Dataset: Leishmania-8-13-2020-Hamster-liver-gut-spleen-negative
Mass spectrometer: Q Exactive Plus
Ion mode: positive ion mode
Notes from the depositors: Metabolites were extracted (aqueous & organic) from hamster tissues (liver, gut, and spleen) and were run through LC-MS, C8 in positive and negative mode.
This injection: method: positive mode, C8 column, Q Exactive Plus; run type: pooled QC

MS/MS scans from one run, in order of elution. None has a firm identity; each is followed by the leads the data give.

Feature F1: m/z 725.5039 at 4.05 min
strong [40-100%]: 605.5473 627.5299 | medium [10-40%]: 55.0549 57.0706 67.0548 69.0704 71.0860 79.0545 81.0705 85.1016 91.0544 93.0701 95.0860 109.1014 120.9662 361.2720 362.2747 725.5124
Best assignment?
Tentative composition C39H75NaO8P+. Likely class: Glycerophospholipids. Estimated probability 0.78.
Fragment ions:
  55.0549 C4H7+
  57.0706 C4H9+
  67.0548 C5H7+
  69.0704 C5H9+
  71.0860 C5H11+
  79.0545 C6H7+
  81.0705 C6H9+
  85.1016 C6H13+
  91.0544 C7H7+
  93.0701 C7H9+
  95.0860 C7H11+
  109.1014 C8H13+
  361.2720 C21H38NaO3+
  605.5473 C37H74NaO4+
  725.5124 precursor

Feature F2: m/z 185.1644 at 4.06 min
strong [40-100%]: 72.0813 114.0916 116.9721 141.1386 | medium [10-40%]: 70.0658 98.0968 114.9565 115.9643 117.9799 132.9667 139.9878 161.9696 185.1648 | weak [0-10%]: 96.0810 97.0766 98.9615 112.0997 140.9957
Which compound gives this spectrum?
Tentative composition C10H21N2O+. Estimated probability 0.71.
Fragment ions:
  70.0658 C4H8N+
  72.0813 C4H10N+
  96.0810 C6H10N+ loss of C4H11NO
  97.0766 C5H9N2+ loss of C5H12O
  98.0968 C6H12N+ loss of C4H9NO
  114.0916 C6H12NO+ loss of C4H9N
  141.1386 C8H17N2+ loss of C2H4O
  185.1648 precursor

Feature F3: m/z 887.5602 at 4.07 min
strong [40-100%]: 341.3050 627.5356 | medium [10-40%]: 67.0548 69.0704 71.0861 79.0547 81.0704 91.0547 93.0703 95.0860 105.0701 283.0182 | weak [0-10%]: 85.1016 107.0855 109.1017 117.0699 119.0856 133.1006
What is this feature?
Tentatively the lipid PI 38:4 (C47H83O13P, [M+H]+). Estimated probability 0.56.
Fragment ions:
  67.0548 C5H7+
  69.0704 C5H9+
  71.0861 C5H11+
  79.0547 C6H7+
  81.0704 C6H9+
  85.1016 C6H13+
  91.0547 C7H7+
  93.0703 C7H9+
  95.0860 C7H11+
  105.0701 C8H9+
  107.0855 C8H11+
  109.1017 C8H13+
  117.0699 C9H9+
  119.0856 C9H11+
  133.1006 C10H13+
  341.3050 C21H41O3+
  627.5356 C41H71O4+

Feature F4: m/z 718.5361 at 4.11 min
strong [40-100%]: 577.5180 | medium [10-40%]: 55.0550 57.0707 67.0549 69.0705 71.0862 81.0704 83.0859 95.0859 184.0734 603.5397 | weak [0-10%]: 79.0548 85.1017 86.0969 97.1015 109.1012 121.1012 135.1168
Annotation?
The ion is C39H77NO8P+. Likely class: Glycerophospholipids. Estimated probability 1.00.
Fragment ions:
  55.0550 C4H7+
  57.0707 C4H9+
  67.0549 C5H7+
  69.0705 C5H9+
  71.0862 C5H11+
  79.0548 C6H7+
  81.0704 C6H9+
  83.0859 C6H11+
  85.1017 C6H13+
  86.0969 C5H12N+
  95.0859 C7H11+
  97.1015 C7H13+
  109.1012 C8H13+
  121.1012 C9H13+
  135.1168 C10H15+
  184.0734 C5H15NO4P+

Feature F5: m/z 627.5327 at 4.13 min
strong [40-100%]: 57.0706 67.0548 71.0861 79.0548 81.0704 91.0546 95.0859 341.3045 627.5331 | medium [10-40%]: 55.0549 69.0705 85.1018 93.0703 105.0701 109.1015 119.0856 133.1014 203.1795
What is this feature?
Tentative composition C41H71O4+. Estimated probability 0.51.
Fragment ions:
  55.0549 C4H7+
  57.0706 C4H9+
  67.0548 C5H7+
  69.0705 C5H9+
  71.0861 C5H11+
  79.0548 C6H7+
  81.0704 C6H9+
  85.1018 C6H13+
  91.0546 C7H7+
  93.0703 C7H9+
  95.0859 C7H11+
  105.0701 C8H9+
  109.1015 C8H13+
  119.0856 C9H11+
  133.1014 C10H13+
  203.1795 C15H23+
  341.3045 C21H41O3+
  627.5331 precursor

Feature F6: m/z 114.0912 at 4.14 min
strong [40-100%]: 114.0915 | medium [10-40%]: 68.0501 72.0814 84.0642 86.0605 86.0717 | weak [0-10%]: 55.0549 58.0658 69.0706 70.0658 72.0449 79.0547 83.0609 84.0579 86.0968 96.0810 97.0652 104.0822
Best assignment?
[M+H]+ of C6H11NO; best candidate, uncertain: Caprolactam, OC1=NCCCCC1. Estimated probability 0.55.
Chance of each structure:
  Caprolactam, OC1=NCCCCC1 as [M+H]+ (0.55)
  Aminocaproic acid, NCCCCCC(=O)O as [M+H-H2O]+ (0.04)
  Leucine, CC(C)CC(N)C(=O)O as [M+H-H2O]+ (0.03)
  other (0.38)
Fragment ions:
  55.0549 C4H7+ loss of C2H5NO
  58.0658 C3H8N+ loss of C3H4O
  68.0501 C4H6N+ loss of C2H6O
  69.0706 C5H9+ loss of CH3NO
  70.0658 C4H8N+ loss of C2H4O
  72.0449 C3H6NO+ loss of C3H6
  72.0814 C4H10N+ loss of C2H2O
  79.0547 C6H7+ loss of H2O + NH3
  86.0605 C4H8NO+ loss of C2H4
  86.0968 C5H12N+ loss of CO
  96.0810 C6H10N+ loss of H2O
  97.0652 C6H9O+ loss of NH3
  114.0915 precursor

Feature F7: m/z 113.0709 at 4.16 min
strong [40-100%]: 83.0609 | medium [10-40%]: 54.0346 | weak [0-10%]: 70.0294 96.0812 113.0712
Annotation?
C5H9N2O+; most likely C5H8N2O as [M+H]+. No structure assigned. Estimated probability 0.85.
Fragment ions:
  54.0346 C3H4N+ loss of C2H5NO
  70.0294 C3H4NO+ loss of C2H5N
  83.0609 C4H7N2+ loss of CH2O
  113.0712 precursor

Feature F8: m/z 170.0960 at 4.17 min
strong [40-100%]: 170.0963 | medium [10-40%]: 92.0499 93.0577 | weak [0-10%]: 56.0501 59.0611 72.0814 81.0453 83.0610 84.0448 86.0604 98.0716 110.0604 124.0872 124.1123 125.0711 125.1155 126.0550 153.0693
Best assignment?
Tentative composition C12H12N+. This spectrum alone may not be enough to confirm it. Estimated probability 0.59.
Fragment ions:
  56.0501 C3H6N+
  92.0499 C6H6N+ loss of C6H6
  93.0577 C6H7N+•
  170.0963 precursor

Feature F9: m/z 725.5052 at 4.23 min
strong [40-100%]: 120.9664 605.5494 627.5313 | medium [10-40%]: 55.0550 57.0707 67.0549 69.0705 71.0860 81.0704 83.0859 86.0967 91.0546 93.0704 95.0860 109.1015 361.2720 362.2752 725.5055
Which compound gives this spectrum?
Losses from the precursor: H3PO4 to 627.5313. Small ions: 109.1015 C8H13+, 95.0860 C7H11+, 93.0704 C7H9+, 91.0546 C7H7+, 86.0967 C5H12N+, 83.0859 C6H11+, 81.0704 C6H9+, 71.0860 C5H11+, 69.0705 C5H9+, 67.0549 C5H7+, 57.0707 C4H9+, 55.0550 C4H7+.

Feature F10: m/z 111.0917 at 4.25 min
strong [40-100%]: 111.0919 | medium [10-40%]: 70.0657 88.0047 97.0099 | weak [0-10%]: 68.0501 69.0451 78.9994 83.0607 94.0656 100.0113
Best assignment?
The ion is C6H11N2+.

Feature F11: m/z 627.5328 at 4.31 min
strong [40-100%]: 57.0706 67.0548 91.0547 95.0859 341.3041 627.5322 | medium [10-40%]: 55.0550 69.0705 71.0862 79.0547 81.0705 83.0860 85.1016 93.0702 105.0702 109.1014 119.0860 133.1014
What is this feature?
Small ions: 133.1014 C10H13+, 119.0860 C9H11+, 109.1014 C8H13+, 105.0702 C8H9+, 95.0859 C7H11+, 93.0702 C7H9+, 91.0547 C7H7+, 85.1016 C6H13+, 83.0860 C6H11+, 81.0705 C6H9+, 79.0547 C6H7+, 71.0862 C5H11+, 69.0705 C5H9+, 67.0548 C5H7+, 57.0706 C4H9+, 55.0550 C4H7+.

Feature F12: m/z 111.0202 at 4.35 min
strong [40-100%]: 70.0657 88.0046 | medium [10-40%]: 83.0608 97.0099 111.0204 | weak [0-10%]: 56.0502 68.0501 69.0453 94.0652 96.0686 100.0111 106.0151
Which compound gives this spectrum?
No confident match or formula.

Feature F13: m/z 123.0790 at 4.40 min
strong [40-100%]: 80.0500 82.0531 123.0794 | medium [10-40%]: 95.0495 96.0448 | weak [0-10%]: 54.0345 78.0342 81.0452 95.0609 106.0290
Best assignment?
Small ions: 95.0609 C5H7N2+, 95.0495 C6H7O+, 81.0452 C4H5N2+, 80.0500 C5H6N+.

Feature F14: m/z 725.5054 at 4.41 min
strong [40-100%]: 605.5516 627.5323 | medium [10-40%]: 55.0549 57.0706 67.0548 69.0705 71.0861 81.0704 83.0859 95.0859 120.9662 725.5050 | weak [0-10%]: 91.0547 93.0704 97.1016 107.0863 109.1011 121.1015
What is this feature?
Tentatively the lipid PA 36:1 (C39H75O8P, [M+Na]+). Estimated probability 0.70.
Fragment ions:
  55.0549 C4H7+
  57.0706 C4H9+
  67.0548 C5H7+
  69.0705 C5H9+
  71.0861 C5H11+
  81.0704 C6H9+
  83.0859 C6H11+
  91.0547 C7H7+
  93.0704 C7H9+
  95.0859 C7H11+
  97.1016 C7H13+
  107.0863 C8H11+
  109.1011 C8H13+
  121.1015 C9H13+
  605.5516 C37H74NaO4+
  627.5323 C39H72NaO4+ loss of H3PO4
  725.5050 precursor

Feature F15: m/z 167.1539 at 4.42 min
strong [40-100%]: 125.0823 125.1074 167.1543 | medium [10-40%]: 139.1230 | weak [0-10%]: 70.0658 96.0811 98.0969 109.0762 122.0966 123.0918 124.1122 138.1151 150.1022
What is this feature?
Tentative composition C10H19N2+.

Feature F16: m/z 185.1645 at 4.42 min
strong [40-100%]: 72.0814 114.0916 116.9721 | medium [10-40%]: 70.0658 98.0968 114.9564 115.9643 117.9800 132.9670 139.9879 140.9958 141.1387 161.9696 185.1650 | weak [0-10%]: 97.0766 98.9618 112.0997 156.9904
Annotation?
Tentative composition C10H21N2O+. Estimated probability 0.71.
Fragment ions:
  70.0658 C4H8N+
  72.0814 C4H10N+
  97.0766 C5H9N2+ loss of C5H12O
  98.0968 C6H12N+ loss of C4H9NO
  114.0916 C6H12NO+ loss of C4H9N
  141.1387 C8H17N2+ loss of C2H4O
  185.1650 precursor

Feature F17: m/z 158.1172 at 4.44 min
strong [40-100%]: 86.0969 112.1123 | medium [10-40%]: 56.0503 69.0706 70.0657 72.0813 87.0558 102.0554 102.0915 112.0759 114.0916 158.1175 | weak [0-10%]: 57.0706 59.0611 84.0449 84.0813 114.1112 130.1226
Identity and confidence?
C8H16NO2+; most likely C8H15NO2 as [M+H]+. No structure assigned. Estimated probability 0.86.
Chance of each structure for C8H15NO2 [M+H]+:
  2-(ethenylamino)-4-methylpentanoic acid, C=CNC(CC(C)C)C(=O)O (0.11)
  2-methyl-4-(2-methylpropyl)-1,3-oxazolidin-5-one, CC(C)CC1NC(C)OC1=O (0.04)
  other (0.85)
Fragment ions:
  56.0503 C3H6N+
  57.0706 C4H9+
  69.0706 C5H9+ loss of C3H7NO2
  70.0657 C4H8N+ loss of C4H8O2
  72.0813 C4H10N+ loss of C4H6O2
  84.0449 C4H6NO+ loss of C4H10O
  84.0813 C5H10N+ loss of C3H6O2
  86.0969 C5H12N+ loss of C3H4O2
  102.0554 C4H8NO2+ loss of C4H8
  102.0915 C5H12NO+ loss of C3H4O
  112.0759 C6H10NO+ loss of C2H6O
  112.1123 C7H14N+ loss of CH2O2
  114.0916 C6H12NO+ loss of C2H4O
  130.1226 C7H16NO+ loss of CO
  158.1175 precursor

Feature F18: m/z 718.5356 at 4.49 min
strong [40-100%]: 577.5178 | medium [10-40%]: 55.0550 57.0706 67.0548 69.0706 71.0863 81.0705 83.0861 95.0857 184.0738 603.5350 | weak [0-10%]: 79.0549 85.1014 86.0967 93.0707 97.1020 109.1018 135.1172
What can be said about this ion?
The ion is C39H77NO8P+. Likely class: Glycerophospholipids. Estimated probability 1.00.
Fragment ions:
  55.0550 C4H7+
  57.0706 C4H9+
  67.0548 C5H7+
  69.0706 C5H9+
  71.0863 C5H11+
  79.0549 C6H7+
  81.0705 C6H9+
  83.0861 C6H11+
  85.1014 C6H13+
  86.0967 C5H12N+
  93.0707 C7H9+
  95.0857 C7H11+
  97.1020 C7H13+
  109.1018 C8H13+
  135.1172 C10H15+
  184.0738 C5H15NO4P+

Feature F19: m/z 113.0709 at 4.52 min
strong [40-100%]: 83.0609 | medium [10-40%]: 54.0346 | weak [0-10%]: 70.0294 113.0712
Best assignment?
C5H9N2O+; most likely C5H8N2O as [M+H]+. No structure assigned. Estimated probability 0.85.
Fragment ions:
  54.0346 C3H4N+ loss of C2H5NO
  70.0294 C3H4NO+ loss of C2H5N
  83.0609 C4H7N2+ loss of CH2O
  113.0712 precursor

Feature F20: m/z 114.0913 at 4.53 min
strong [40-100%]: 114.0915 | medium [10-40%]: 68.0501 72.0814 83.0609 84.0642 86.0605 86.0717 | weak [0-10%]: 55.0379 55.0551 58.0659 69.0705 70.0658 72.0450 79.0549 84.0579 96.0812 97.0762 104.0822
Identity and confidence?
The ion is C6H12NO+. Estimated probability 1.00.
Fragment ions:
  55.0551 C4H7+ loss of C2H5NO
  58.0659 C3H8N+ loss of C3H4O
  68.0501 C4H6N+ loss of C2H6O
  69.0705 C5H9+ loss of CH3NO
  70.0658 C4H8N+ loss of C2H4O
  72.0450 C3H6NO+ loss of C3H6
  72.0814 C4H10N+ loss of C2H2O
  79.0549 C6H7+ loss of H2O + NH3
  86.0605 C4H8NO+ loss of C2H4
  96.0812 C6H10N+ loss of H2O
  114.0915 precursor

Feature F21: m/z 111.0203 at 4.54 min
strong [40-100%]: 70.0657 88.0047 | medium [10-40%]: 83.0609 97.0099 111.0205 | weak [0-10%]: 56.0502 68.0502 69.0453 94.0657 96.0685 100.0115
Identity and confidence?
Unassigned.

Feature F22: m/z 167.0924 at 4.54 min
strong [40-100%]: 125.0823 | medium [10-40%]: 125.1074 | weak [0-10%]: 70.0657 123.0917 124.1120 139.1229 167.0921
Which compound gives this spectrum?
Tentative composition C7H11N4O+. Estimated probability 0.72.
Chance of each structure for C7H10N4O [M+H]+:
  CC(=O)Nc1nc(C)nc(C)n1 (in silico) (0.07)
  CC(=O)Nc1nnc(C)c(C)n1 (in silico) (0.05)
  other (0.88)
Fragment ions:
  70.0657 C4H8N+ loss of C3H3N3O
  125.0823 C5H9N4+ loss of C2H2O
  167.0921 precursor

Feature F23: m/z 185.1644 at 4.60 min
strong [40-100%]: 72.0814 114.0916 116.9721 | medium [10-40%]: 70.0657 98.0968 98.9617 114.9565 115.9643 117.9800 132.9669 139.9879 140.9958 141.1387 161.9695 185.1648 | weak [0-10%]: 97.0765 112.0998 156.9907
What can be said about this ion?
Tentative composition C10H21N2O+. Estimated probability 0.71.
Fragment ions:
  70.0657 C4H8N+
  72.0814 C4H10N+
  97.0765 C5H9N2+ loss of C5H12O
  98.0968 C6H12N+ loss of C4H9NO
  114.0916 C6H12NO+ loss of C4H9N
  141.1387 C8H17N2+ loss of C2H4O
  185.1648 precursor

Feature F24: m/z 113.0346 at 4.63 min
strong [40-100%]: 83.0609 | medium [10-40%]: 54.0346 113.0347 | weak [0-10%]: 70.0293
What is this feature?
C4H5N2O2+; most likely C4H4N2O2 as [M+H]+. No structure assigned. Much of the strong signal is not assigned to this ion.

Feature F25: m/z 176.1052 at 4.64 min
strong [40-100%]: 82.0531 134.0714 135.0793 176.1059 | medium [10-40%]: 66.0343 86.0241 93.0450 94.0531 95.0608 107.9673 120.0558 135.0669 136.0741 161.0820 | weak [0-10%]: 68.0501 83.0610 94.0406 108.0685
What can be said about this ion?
Small ions: 135.0669 C6H7N4+, 134.0714 C7H8N3+, 120.0558 C6H6N3+, 86.0241 C3H4NO2+, 83.0610 C4H7N2+, 68.0501 C4H6N+, 66.0343 C4H4N+.
